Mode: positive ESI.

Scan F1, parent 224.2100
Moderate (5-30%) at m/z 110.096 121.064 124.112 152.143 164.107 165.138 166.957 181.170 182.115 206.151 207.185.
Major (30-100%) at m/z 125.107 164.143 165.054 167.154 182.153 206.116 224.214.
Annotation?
Low-mass fragments fit 167.154 C10H19N2+, 165.138 C10H17N2+, 164.143 C11H18N+, 152.143 C10H18N+, 125.107 C7H13N2+, 124.112 C8H14N+. Formula: undetermined. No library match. RT = 18.8 min

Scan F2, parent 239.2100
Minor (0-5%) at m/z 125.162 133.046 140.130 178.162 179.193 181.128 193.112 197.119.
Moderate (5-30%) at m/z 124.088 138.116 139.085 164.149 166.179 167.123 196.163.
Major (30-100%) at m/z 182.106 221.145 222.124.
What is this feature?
Tentative composition C14H27N2O+. This scan alone may not settle the call. Some main peaks are unassigned, so the spectrum may be mixed. RT = 18.9 min

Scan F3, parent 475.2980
Minor (0-5%) at m/z 100.112 106.888 109.101 [C8H13+] 123.116 134.981 136.086 216.802 239.164 255.117 340.287 376.260 419.201.
Moderate (5-30%) at m/z 120.057 [C8H8O+•] 213.054 289.085.
Major (30-100%) at m/z 251.046 [C12H12O4P+] 307.109 [C16H20O4P+ (C12H24 lost)] 363.171 [C20H28O4P+ (C8H16 lost)].
Annotation?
Likely formula C28H43O4P ([M+H]+, ion C28H44O4P+). RT = 19.0 min.
Possible structures for C28H43O4P [M+H]+ (probability): bis(2,4-ditert-butylphenyl) hydrogen phosphate, CC(C)(C)c1ccc(OP(=O)(O)Oc2ccc(C(C)(C)C)cc2C(C)(C)C)c(C(C)(C)C)c1, p=0.45; bis(3,5-ditert-butylphenyl) hydrogen phosphate, CC(C)(C)c1cc(OP(=O)(O)Oc2cc(C(C)(C)C)cc(C(C)(C)C)c2)cc(C(C)(C)C)c1, p=0.07; bis(2,6-ditert-butylphenyl) hydrogen phosphate, CC(C)(C)c1cccc(C(C)(C)C)c1OP(=O)(O)Oc1c(C(C)(C)C)cccc1C(C)(C)C, p=0.06; bis(3,5-ditert-butyl-4-hydroxyphenyl)phosphinic acid, CC(C)(C)c1cc(P(=O)(O)c2cc(C(C)(C)C)c(O)c(C(C)(C)C)c2)cc(C(C)(C)C)c1O, p=0.04; none of these, p=0.38

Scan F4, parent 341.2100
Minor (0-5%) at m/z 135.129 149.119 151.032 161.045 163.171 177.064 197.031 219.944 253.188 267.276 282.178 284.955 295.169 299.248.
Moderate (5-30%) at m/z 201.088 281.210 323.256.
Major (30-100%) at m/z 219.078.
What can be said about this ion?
Ion formula C22H29O3+; adduct and structure open. This scan alone may not settle the call. Some main peaks are unassigned, so the spectrum may be mixed. RT = 19.1 min

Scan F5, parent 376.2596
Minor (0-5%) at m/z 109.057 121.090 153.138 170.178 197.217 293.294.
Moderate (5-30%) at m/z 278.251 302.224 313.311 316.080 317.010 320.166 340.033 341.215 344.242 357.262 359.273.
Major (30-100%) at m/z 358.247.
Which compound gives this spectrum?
Tentative formulas, best first: C21H34N3O3+ (30% of fragment height). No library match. RT = 19.4 min

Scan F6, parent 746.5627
Minor (0-5%) at m/z 124.937 131.070 [C6H11O3+] 136.016 164.930 175.802 269.897 401.385 405.113 409.213 462.804 487.684 500.882 614.118.
Moderate (5-30%) at m/z 177.111 [C8H17O4+] 184.073 [C9H12O4+•] 227.200 [C14H27O2+] 463.219.
Major (30-100%) at m/z 133.085 [C6H13O3+].
Annotation?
Tentatively CCCCCCCCCCCCCOCCOCCOCCOCCOCCOCCOCCOCCOCCOCCOCCOCCO or a related isomer (C37H76O13, [M+NH4]+). RT = 19.8 min.
Possible structures for C37H76O13 [M+NH4]+ (probability): CCCCCCCCCCCCCOCCOCCOCCOCCOCCOCCOCCOCCOCCOCCOCCOCCO, p=0.53; none of these, p=0.47

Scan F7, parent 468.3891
Minor (0-5%) at m/z 97.101 [C7H13+] 100.112 106.886 111.117 117.091 125.000 151.096 169.195 184.073 195.123 220.803 239.149 267.078 283.174 [C12H27O7+ (C12H27N lost)] 433.373.
Moderate (5-30%) at m/z 104.107 177.112.
Major (30-100%) at m/z 133.086.
Best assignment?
Tentatively Hexaethylene glycol monododecyl ether, CCCCCCCCCCCCOCCOCCOCCOCCOCCOCCO or a related isomer (C24H50O7, [M+NH4]+). Class: Organooxygen compounds. RT = 19.9 min.
Possible structures for C24H50O7 [M+NH4]+ (probability): Hexaethylene glycol monododecyl ether, CCCCCCCCCCCCOCCOCCOCCOCCOCCOCCO, p=0.50; none of these, p=0.50

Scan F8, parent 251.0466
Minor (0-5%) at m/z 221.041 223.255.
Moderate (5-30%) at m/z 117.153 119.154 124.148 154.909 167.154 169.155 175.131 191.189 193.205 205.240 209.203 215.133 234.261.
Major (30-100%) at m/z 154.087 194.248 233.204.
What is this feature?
Formula: undetermined. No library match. RT = 20.7 min

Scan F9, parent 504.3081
Minor (0-5%) at m/z 363.948 446.274 460.321 461.290 485.431 487.320.
Moderate (5-30%) at m/z 445.304 486.342.
Major (30-100%) at m/z 363.301 [C20H44O3P+ (C5H3NO4 lost)].
What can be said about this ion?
Ion formula C25H47NO7P+; adduct and structure open. Class: Glycerophospholipids. This scan alone may not settle the call. RT = 20.8 min

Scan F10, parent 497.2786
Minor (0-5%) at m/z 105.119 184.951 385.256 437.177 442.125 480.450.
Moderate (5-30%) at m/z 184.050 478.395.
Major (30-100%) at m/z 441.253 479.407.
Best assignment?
Likely formula C28H43O4P ([M+Na]+, ion C28H43NaO4P+). Class: Organic phosphoric acids and derivatives. Another ion of the same compound would help confirm this. RT = 21.0 min

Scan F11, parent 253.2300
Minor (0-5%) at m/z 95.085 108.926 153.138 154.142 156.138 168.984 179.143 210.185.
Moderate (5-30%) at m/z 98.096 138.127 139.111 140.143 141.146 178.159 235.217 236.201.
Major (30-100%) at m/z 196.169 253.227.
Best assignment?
Formula: undetermined. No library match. RT = 21.0 min

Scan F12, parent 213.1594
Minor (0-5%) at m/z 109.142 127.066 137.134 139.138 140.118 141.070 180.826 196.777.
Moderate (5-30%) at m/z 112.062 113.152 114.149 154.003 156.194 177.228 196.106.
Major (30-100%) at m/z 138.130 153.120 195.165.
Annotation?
Ion formula C11H21N2O2+; adduct and structure open. This scan alone may not settle the call. Some main peaks are unassigned, so the spectrum may be mixed. RT = 21.2 min

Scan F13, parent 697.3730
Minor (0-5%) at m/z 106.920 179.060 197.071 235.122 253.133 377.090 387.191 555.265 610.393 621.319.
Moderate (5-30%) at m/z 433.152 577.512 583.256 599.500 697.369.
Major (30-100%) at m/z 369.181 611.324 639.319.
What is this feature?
Tentative formulas, best first: C31H57N2O15+ (78% of fragment height). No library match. RT = 21.6 min

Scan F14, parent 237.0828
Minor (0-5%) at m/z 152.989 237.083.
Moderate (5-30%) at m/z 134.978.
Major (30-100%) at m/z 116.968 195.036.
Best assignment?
Probably not a sample metabolite as such: calcium adduct ion, CaC8H21O3S+. RT = 21.7 min

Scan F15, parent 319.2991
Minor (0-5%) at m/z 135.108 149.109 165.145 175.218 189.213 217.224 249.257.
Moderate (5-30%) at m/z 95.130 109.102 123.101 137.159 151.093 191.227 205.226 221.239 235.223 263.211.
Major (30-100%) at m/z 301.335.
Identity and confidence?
Ion formula C22H39O+; adduct and structure open. This scan alone may not settle the call. Some main peaks are unassigned, so the spectrum may be mixed. RT = 22.0 min

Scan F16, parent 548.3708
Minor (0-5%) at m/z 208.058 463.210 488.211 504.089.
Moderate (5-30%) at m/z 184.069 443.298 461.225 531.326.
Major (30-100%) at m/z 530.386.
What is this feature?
Tentative composition C28H55NO7P+. Some main peaks are unassigned, so the spectrum may be mixed. RT = 22.2 min

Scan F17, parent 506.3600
Minor (0-5%) at m/z 240.088 363.253 366.186 421.266 445.391 446.360 464.332 471.116 489.294.
Moderate (5-30%) at m/z 488.366.
Major (30-100%) at m/z 365.340 [C24H45O2+ (C2H8NO4P lost)].
What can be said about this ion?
Tentative composition C26H53NO6P+. Class: Glycerophospholipids. RT = 22.4 min

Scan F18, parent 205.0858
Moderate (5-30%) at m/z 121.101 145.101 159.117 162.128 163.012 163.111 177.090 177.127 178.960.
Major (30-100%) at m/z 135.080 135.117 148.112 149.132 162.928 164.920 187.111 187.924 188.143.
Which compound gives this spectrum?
Tentative composition C12H13O3+. This spectrum alone may not be enough to confirm it. RT = 22.5 min

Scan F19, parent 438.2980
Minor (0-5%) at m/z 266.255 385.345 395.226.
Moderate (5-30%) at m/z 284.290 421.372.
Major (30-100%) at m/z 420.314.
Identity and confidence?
Ion formula C21H45NO6P+; adduct and structure open. This scan alone may not settle the call. Some main peaks are unassigned, so the spectrum may be mixed. RT = 22.5 min

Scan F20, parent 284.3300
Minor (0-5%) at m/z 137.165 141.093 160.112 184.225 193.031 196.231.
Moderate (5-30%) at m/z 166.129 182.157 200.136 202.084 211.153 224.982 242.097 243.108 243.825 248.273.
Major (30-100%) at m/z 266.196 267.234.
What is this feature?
Tentative composition C19H42N+. Some main peaks are unassigned, so the spectrum may be mixed. RT = 23.2 min

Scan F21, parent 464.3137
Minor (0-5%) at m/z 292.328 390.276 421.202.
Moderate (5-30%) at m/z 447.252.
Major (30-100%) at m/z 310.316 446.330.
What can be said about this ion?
Ion formula C23H47NO6P+; adduct and structure open. This scan alone may not settle the call. Some main peaks are unassigned, so the spectrum may be mixed. RT = 23.3 min

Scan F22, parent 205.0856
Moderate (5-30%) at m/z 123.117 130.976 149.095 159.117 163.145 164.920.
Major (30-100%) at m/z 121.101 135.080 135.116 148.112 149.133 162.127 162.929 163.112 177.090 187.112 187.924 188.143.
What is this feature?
Tentative composition C12H13O3+. This spectrum alone may not be enough to confirm it. RT = 23.6 min

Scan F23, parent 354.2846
Minor (0-5%) at m/z 95.085 97.101 101.096 107.070 109.101 111.117 118.122 123.117 137.132 309.313 312.325 319.299 337.308.
Moderate (5-30%) at m/z 119.070 [C5H11O3+] 163.132 [C8H19O3+ (C9H21NO3 lost)] 326.341.
Major (30-100%) at m/z 103.075 [C5H11O2+].
Identity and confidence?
Tentative composition C17H40NO6+. Class: Organooxygen compounds. RT = 23.8 min.
Possible structures for C17H36O6 [M+NH4]+ (probability): CCCCOCCOCCOCOCCOCCOCCCC, p=0.30; none of these, p=0.70

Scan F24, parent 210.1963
Minor (0-5%) at m/z 96.081 136.112 150.091 150.127 [C10H16N+ (C2H8N2 lost)] 151.123 152.107 168.138 178.122.
Moderate (5-30%) at m/z 98.096 [C6H12N+ (C6H12N2 lost)] 113.107 [C6H13N2+ (C6H11N lost)] 148.112 149.119 164.106 192.138 193.169 [C12H21N2+ (NH3 lost)] 210.194 [C12H24N3+ precursor].
Major (30-100%) at m/z 138.127 [C9H16N+ (C3H8N2 lost)] 153.138 [C9H17N2+ (C3H7N lost)].
Identity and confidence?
Likely formula C12H23N3 ([M+H]+, ion C12H24N3+). RT = 23.9 min

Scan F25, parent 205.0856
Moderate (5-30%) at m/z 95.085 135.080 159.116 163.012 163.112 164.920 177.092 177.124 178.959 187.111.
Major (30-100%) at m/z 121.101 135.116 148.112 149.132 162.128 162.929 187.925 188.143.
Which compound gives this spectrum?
Tentative composition C12H13O3+. This spectrum alone may not be enough to confirm it. RT = 24.7 min

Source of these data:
Organism or sample type: Homo sapiens
Instrument: LTQ Orbitrap Velos
Extract: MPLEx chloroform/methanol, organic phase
Method: lipidomics, positive mode, LTQ Orbitrap Velos, HSS T3 column
Time: 36 h
Treatment: mock infection
Material: primary human airway epithelial cells
Dataset: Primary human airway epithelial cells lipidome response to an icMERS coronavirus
